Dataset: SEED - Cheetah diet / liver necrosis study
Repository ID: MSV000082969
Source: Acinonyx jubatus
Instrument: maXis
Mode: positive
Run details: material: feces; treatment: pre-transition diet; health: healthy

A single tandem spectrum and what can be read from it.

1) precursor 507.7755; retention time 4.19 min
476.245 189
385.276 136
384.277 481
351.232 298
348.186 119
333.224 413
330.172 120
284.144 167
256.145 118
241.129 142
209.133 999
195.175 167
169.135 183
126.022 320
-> By mass alone: 169.135 C9H17N2O+.
